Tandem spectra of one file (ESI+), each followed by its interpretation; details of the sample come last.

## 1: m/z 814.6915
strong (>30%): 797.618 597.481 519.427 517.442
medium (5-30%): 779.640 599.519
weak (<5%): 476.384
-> Ion formula C51H92NO6+; adduct and structure open. A better scan would help confirm this. Much of the strong signal is not assigned to this ion. Eluted at 25.6 min.

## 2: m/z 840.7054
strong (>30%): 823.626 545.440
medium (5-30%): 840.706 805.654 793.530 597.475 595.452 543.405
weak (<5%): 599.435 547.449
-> Ion formula probably C53H94NO6+. Much of the strong signal is not assigned to this ion. Eluted at 25.7 min.

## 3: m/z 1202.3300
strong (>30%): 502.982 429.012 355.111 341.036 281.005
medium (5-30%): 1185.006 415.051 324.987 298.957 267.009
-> Likely siloxane background ion. A better scan would help confirm this. Eluted at 25.8 min.

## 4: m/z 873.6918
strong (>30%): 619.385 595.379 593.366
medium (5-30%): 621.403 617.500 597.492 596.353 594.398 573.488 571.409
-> Ion formula probably C55H94NaO6+. A better scan would help confirm this. Much of the strong signal is not assigned to this ion. Eluted at 26.3 min.

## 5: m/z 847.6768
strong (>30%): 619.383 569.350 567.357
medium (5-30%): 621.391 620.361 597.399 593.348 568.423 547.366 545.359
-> Ion formula C53H92NaO6+; adduct and structure open. A better scan would help confirm this. Much of the strong signal is not assigned to this ion. Eluted at 26.3 min.

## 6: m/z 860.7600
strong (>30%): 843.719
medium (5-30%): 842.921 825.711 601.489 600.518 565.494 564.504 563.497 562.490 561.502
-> Ion formula probably C54H100NO6+. What was isolated is the M+2 isotope of that ion. Eluted at 27.0 min.

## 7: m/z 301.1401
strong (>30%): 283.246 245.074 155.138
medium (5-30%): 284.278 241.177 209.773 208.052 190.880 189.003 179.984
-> Ion formula probably C16H22NaO4+. A better scan would help confirm this. Eluted at 26.0 min.

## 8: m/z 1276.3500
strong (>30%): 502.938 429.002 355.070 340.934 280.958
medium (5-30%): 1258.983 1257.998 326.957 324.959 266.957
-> Likely siloxane background ion. A better scan would help confirm this. Eluted at 26.1 min.

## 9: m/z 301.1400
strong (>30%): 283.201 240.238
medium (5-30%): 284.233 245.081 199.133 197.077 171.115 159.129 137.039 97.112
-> Ion formula probably C16H22NaO4+. Eluted at 26.4 min.

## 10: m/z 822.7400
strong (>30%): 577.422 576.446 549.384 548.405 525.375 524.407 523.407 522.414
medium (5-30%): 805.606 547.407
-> Ion formula probably C51H98NO6+. What was isolated is the M+2 isotope of that ion. Eluted at 27.1 min.

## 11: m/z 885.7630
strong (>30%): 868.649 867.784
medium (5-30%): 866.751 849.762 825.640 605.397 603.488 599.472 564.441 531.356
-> Ion formula probably C55H101N2O6+. This ion alone may not settle the call. Eluted at 26.7 min.

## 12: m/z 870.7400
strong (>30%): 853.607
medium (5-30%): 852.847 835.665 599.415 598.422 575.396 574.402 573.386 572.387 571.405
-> Ion formula probably C55H98NO6+. What was isolated is the M+2 isotope of that ion. Eluted at 26.3 min.

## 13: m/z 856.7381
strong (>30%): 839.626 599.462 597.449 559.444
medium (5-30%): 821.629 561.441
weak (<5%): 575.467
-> Ion formula C54H98NO6+; adduct and structure open. A better scan would help confirm this. Much of the strong signal is not assigned to this ion. Eluted at 26.6 min.

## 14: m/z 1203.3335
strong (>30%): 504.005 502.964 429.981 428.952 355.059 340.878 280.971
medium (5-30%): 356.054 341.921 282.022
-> Likely siloxane background ion. A better scan would help confirm this. Eluted at 25.8 min.

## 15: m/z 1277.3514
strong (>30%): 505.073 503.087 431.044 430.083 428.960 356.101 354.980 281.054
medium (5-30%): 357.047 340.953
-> Likely siloxane background ion. A better scan would help confirm this. Eluted at 26.1 min.

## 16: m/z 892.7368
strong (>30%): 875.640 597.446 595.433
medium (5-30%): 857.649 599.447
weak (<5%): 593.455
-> Ion formula probably C57H98NO6+. Much of the strong signal is not assigned to this ion. Eluted at 26.0 min.

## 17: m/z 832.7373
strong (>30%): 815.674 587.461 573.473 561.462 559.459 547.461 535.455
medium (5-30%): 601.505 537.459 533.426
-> Ion formula C52H98NO6+; adduct and structure open. A better scan would help confirm this. Eluted at 26.9 min.

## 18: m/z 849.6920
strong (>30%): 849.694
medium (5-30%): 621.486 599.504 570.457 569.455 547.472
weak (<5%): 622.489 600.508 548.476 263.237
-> Ion formula probably C53H94NaO6+. Eluted at 26.7 min.
Peaks:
- 263.237 C18H31O+
- 547.472 C35H63O4+
- 599.504 C39H67O4+
- 621.486 C39H66NaO4+
- 849.694 C53H94NaO6+ precursor

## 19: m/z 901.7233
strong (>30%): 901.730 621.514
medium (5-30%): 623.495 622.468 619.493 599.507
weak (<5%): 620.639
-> Ion formula C57H98NaO6+; adduct and structure open. A better scan would help confirm this. Eluted at 26.8 min.

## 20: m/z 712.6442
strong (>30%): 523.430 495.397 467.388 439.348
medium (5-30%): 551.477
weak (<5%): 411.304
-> Ion formula probably C43H86NO6+. A better scan would help confirm this. Much of the strong signal is not assigned to this ion. Eluted at 25.9 min.

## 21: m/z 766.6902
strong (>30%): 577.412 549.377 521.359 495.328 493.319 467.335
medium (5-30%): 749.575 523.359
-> Ion formula probably C47H92NO6+. Much of the strong signal is not assigned to this ion. Eluted at 26.5 min.

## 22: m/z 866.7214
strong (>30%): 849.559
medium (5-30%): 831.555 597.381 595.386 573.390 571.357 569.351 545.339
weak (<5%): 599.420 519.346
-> Ion formula probably C55H96NO6+. Much of the strong signal is not assigned to this ion. Eluted at 25.9 min.

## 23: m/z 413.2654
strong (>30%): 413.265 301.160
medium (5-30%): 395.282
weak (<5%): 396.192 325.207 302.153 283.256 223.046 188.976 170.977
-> Ion formula C24H38NaO4+; adduct and structure open. This ion alone may not settle the call. Eluted at 25.8 min.

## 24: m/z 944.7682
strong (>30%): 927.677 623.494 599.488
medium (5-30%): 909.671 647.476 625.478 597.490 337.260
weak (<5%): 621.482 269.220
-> Ion formula probably C61H102NO6+. Eluted at 26.4 min.

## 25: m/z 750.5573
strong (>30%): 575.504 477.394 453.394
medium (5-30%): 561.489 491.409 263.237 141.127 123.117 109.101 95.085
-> Fragments with one fitting formula: 141.127 C9H17O+, 123.117 C9H15+, 109.101 C8H13+, 95.085 C7H11+. No formula scored well. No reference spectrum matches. Eluted at 25.7 min.

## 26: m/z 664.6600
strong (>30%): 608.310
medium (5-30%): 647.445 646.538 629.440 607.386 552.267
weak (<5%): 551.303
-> Ion formula probably C43H86NO3+. A better scan would help confirm this. Much of the strong signal is not assigned to this ion. Eluted at 25.6 min.

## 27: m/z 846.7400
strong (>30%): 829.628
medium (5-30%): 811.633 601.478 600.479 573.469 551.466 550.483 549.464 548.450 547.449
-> Ion formula probably C53H98NO6+. What was isolated is the M+2 isotope of that ion. Eluted at 26.8 min.

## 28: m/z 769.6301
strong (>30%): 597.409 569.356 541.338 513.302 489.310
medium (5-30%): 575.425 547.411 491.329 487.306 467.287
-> Ion formula probably C47H86NaO6+. A better scan would help confirm this. Much of the strong signal is not assigned to this ion. Eluted at 26.0 min.

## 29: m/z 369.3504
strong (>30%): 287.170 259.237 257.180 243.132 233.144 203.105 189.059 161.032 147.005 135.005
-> Ion formula C27H45+; adduct and structure open. A better scan would help confirm this. Much of the strong signal is not assigned to this ion. Eluted at 25.7 min.

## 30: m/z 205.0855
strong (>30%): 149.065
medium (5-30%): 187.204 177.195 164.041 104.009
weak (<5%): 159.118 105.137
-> Ion formula probably C12H13O3+. A better scan would help confirm this. Much of the strong signal is not assigned to this ion. Eluted at 25.9 min.

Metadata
Sample origin: Homo sapiens
MS platform: LTQ Velos ETD
Study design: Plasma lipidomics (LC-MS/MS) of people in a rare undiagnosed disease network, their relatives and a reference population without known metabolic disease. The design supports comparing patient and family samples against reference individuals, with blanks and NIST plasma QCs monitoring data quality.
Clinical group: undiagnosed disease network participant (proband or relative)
Material: blood plasma
Method: LC-MS/MS lipidomics positive mode
Dataset: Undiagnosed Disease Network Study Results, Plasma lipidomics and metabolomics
